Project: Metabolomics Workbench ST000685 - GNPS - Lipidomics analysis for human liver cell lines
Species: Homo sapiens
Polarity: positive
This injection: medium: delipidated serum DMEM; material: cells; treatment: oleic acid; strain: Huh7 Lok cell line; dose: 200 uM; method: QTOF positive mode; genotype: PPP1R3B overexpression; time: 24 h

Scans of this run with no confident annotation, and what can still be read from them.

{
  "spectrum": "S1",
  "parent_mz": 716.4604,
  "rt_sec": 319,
  "peaks": {"162.9553": [6, "C2H5KO4P+"], "184.0726": 44, "495.4325": 2, "533.3981": 2, "657.3876": [29, "C33H63KO8P+"], "657.4508": 2, "714.1973": 2, "716.4645": [100, "C36H72KNO8P+ precursor"]}
}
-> A weak lead: PC 28:0, C36H72NO8P, [M+K]+.

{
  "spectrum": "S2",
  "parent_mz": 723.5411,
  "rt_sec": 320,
  "peaks": {"540.4761": 22, "664.4689": [32, "C36H68NNaO6P+"], "723.5421": [100, "C39H77N2NaO6P+ precursor"]}
}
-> A weak lead: SM 34:2;O2, C39H77N2O6P, [M+Na]+.

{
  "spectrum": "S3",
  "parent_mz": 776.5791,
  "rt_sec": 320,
  "peaks": {"146.9806": 1, "184.0729": [19, "C5H15NO4P+"], "504.3471": 1, "522.3557": [3, "C26H53NO7P+"], "540.4777": 4, "593.4556": [5, "C32H66O7P+"], "716.4473": 1, "717.4453": 4, "758.5687": [1, "C42H81NO8P+"], "776.5797": [100, "C42H83NO9P+ precursor"]}
}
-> A weak lead: PC 34:1;O, C42H82NO9P, [M+H]+.

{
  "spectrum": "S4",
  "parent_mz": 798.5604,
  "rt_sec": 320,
  "peaks": {"184.0719": 2, "339.2880": 1, "391.2863": 2, "457.2025": 1, "475.2118": 1, "599.4994": 1, "613.5289": 1, "615.4957": 16, "711.4252": 2, "724.5482": 1, "739.4896": [18, "C39H73NaO9P+"], "740.5154": [1, "C39H76NNaO8P+"], "780.5490": [1, "C42H80NNaO8P+"], "795.9941": 1, "798.5615": [100, "C42H82NNaO9P+ precursor"]}
}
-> Probably PC 34:1;O, C42H82NO9P, as [M+Na]+.

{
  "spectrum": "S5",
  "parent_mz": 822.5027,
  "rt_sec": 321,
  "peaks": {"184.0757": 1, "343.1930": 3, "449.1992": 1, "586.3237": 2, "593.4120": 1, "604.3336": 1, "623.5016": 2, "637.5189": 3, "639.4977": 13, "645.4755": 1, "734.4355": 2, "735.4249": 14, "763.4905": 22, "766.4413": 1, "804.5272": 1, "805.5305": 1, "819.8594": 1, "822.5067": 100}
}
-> Best ion formula, uncertain: C48H69N3NaO7+. This ion alone may not settle the call.

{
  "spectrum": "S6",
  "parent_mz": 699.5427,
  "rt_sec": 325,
  "peaks": {"146.9809": [3, "C2H5NaO4P+"], "494.4912": [3, "C32H64NO2+"], "516.4749": 24, "640.4673": [45, "C34H68NNaO6P+"], "699.5402": [100, "C37H77N2NaO6P+ precursor"]}
}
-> C37H77N2NaO6P+; most likely C37H77N2O6P as [M+Na]+. No structure assigned.

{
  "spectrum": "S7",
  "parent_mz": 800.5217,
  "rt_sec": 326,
  "peaks": {"146.9811": [1, "C2H5NaO4P+"], "184.0720": 4, "595.4662": 2, "617.4518": 16, "640.4654": 1, "699.5391": 2, "715.5106": 1, "726.5046": 1, "741.4459": [14, "C41H67NaO8P+"], "741.4964": 1, "742.4744": 1, "782.5656": 1, "797.9333": 1, "800.5195": [100, "C44H76NNaO8P+ precursor"]}
}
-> A weak lead: PC 36:6, C44H76NO8P, [M+Na]+.

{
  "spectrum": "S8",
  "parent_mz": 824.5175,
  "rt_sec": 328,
  "peaks": {"184.0721": 5, "339.2903": [10, "C21H39O3+"], "340.2919": 7, "388.2944": 5, "457.2026": 4, "625.5204": 28, "639.5231": 5, "641.4540": 19, "641.5125": 100, "737.4413": 6, "739.5108": 4, "765.4454": [20, "C43H67NaO8P+"], "765.5055": 91, "806.5584": 8}
}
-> Probably PC 38:8, C46H76NO8P, as [M+Na]+. This ion alone may not settle the call.

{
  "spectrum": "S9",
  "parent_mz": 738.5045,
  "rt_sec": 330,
  "peaks": {"146.9813": [2, "C2H5NaO4P+"], "521.4557": 1, "533.4573": [4, "C34H61O4+"], "543.4383": 3, "555.4397": 15, "567.4392": 1, "597.4787": 1, "667.4324": 1, "679.4326": [13, "C36H65NaO8P+"], "691.4344": 1, "726.5051": 3, "727.5078": 2, "736.1265": 1, "738.5057": [100, "C39H74NNaO8P+ precursor"]}
}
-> C39H74NNaO8P+; most likely C39H74NO8P as [M+Na]+. No structure assigned.

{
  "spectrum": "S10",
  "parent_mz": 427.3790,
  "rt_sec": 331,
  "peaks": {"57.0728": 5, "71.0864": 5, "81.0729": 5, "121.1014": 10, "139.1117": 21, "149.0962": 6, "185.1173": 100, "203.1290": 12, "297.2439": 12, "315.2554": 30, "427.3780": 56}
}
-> By mass alone: 149.0962 C10H13O+, 121.1014 C9H13+.

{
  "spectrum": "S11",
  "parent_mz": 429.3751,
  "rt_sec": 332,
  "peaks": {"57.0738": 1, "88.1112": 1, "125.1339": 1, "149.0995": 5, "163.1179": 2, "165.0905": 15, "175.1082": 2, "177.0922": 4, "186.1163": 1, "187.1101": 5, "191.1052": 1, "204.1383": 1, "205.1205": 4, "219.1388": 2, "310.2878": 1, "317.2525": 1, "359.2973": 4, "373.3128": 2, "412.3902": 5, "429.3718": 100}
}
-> Losses from the precursor: C4H8 to 373.3128. By mass alone: 88.1112 C5H14N+.

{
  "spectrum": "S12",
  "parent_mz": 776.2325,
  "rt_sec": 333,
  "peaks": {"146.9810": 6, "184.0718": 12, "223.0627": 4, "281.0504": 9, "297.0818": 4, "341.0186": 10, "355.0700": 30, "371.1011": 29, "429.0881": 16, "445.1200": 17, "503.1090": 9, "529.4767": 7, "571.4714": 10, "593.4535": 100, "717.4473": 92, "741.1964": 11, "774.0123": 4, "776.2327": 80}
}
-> Reads as siloxane background ion. This scan alone may not settle the call.

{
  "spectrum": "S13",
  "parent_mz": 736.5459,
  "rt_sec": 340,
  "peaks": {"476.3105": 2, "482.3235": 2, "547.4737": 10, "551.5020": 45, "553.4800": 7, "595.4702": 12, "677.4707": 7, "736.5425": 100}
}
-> Losses from the precursor: C3H9N to 677.4707. Formula candidates: C39H79NO9P+, score 0.25.

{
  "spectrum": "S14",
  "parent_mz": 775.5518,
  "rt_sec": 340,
  "peaks": {"146.9819": 6, "184.0727": [12, "C9H12O4+•"], "339.2881": [100, "C21H39O3+"], "439.2303": 5, "547.4730": [16, "C35H63O4+"], "569.4548": [42, "C30H66O7P+"], "589.5106": 3, "590.5208": 34, "603.5305": 3, "693.4454": 13, "716.5003": 4, "739.5302": 5, "740.5178": 5, "752.5358": 7, "757.5377": [6, "C42H78O9P+"]}
}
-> Best ion formula, uncertain: C42H80O10P+.

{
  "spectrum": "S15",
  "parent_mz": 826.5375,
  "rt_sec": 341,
  "peaks": {"146.9810": [1, "C2H5NaO4P+"], "621.4869": 1, "643.4688": 18, "767.4614": [17, "C43H69NaO8P+"], "826.5361": [100, "C46H78NNaO8P+ precursor"]}
}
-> C46H78NNaO8P+; most likely C46H78NO8P as [M+Na]+. No structure assigned.

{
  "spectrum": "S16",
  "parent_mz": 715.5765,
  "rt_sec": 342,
  "peaks": {"146.9817": 2, "184.0726": [40, "C5H15NO4P+"], "510.4650": 2, "532.4421": 5, "532.4948": 1, "574.4824": 2, "655.4352": 1, "656.4384": 7, "656.4915": 2, "697.5475": 2, "713.2601": 1, "715.5756": [100, "C40H80N2O6P+ precursor"]}
}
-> Probably SM 35:2;O2, C40H79N2O6P, as [M+H]+.

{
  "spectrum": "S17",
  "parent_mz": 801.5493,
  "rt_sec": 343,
  "peaks": {"184.0721": [7, "C7H10N3O3+"], "219.1733": [29, "C15H23O+"], "339.2907": 3, "365.3095": [3, "C17H41N4O4+"], "457.2057": 1, "615.5274": 2, "616.5361": 6, "618.4593": 2, "619.4689": 1, "693.4634": 1, "714.4466": [7, "C43H60N3O6+"], "741.5339": [2, "C46H69N4O4+"], "742.4501": 3, "743.5406": 2, "743.5646": 2, "753.5168": 1, "758.4203": 1, "783.5832": 2, "784.5215": [3, "C48H70N3O6+"], "801.5500": [100, "C48H73N4O6+ precursor"]}
}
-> Best ion formula, uncertain: C48H73N4O6+. This scan alone may not settle the call.
Ranked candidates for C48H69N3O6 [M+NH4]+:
- Irganox 3114, CC(C)(C)c1cc(Cn2c(=O)n(Cc3cc(C(C)(C)C)c(O)c(C(C)(C)C)c3)c(=O)n(Cc3cc(C(C)(C)C)c(O)c(C(C)(C)C)c3)c2=O)cc(C(C)(C)C)c1O, p=0.30
- not listed, p=0.70

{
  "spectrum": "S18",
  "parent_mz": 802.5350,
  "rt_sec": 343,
  "peaks": {"146.9811": [1, "C2H5NaO4P+"], "184.0730": 2, "597.4883": [2, "C39H65O4+"], "619.4705": 16, "743.4636": [15, "C41H69NaO8P+"], "802.5381": [100, "C44H78NNaO8P+ precursor"]}
}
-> Probably PC 36:5, C44H78NO8P, as [M+Na]+.

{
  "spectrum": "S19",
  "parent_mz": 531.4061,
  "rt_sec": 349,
  "peaks": {"57.0720": 2, "69.0706": [2, "C5H9+"], "71.0864": [2, "C5H11+"], "73.0290": [3, "C3H5O2+"], "77.0068": 1, "85.1032": 2, "99.1171": [1, "C7H15+"], "105.0006": [11, "C3H5O2S+"], "111.1189": 2, "123.0106": [4, "C3H7O3S+"], "255.1770": [1, "C15H27OS+"], "273.1884": [3, "C15H29O2S+"], "291.2000": [9, "C15H31O3S+"], "345.2134": 11, "513.3917": 3, "513.4329": 3, "531.4064": [100, "C30H59O5S+ precursor"]}
}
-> C30H59O5S+; most likely C30H58O5S as [M+H]+. No structure assigned.
Ranked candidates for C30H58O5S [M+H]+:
- CCCCCCCCCCCCOC(=O)CCSCCC(=O)OCCCCCCCCCCCCO (in silico), p=0.14
- Didodecyl 3,3'-sulphinylbispropionate, CCCCCCCCCCCCOC(=O)CC[S+]([O-])CCC(=O)OCCCCCCCCCCCC, p=0.13
- CCCCCCCCCCCCOC(=O)CCSCCC(=O)OCCCCCCC(O)CCCCC, p=0.08
- not listed, p=0.65
